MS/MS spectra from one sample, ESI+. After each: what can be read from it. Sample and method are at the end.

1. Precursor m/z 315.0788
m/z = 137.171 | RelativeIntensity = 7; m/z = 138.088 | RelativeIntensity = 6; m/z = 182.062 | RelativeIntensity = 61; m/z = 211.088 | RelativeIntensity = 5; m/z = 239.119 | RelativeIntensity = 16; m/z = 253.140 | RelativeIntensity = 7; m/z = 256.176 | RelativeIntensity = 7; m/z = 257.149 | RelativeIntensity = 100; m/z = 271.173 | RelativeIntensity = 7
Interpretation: Tentative composition C10H16N2NaO8+. A better scan would help confirm this. Some main peaks are unassigned, so the spectrum may be mixed. RT 3.5 min.

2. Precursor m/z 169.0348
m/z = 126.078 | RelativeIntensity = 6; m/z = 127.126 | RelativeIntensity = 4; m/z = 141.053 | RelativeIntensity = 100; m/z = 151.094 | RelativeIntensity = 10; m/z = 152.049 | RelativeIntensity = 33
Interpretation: Tentative composition C5H5N4O3+. A better scan would help confirm this. Some main peaks are unassigned, so the spectrum may be mixed. RT 3.6 min.

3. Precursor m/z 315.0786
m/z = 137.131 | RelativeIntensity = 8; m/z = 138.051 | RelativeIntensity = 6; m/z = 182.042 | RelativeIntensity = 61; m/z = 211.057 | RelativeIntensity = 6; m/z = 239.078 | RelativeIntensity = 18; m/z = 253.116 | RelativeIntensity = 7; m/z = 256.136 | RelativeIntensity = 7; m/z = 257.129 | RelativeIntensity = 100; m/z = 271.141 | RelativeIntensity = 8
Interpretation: Tentative composition C10H16N2NaO8+. A better scan would help confirm this. Some main peaks are unassigned, so the spectrum may be mixed. RT 3.5 min.

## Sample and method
Organism or sample type: Homo sapiens
Acquired on: LTQ Orbitrap Velos (Thermo Scientific)
This injection: material: maternal plasma
Project: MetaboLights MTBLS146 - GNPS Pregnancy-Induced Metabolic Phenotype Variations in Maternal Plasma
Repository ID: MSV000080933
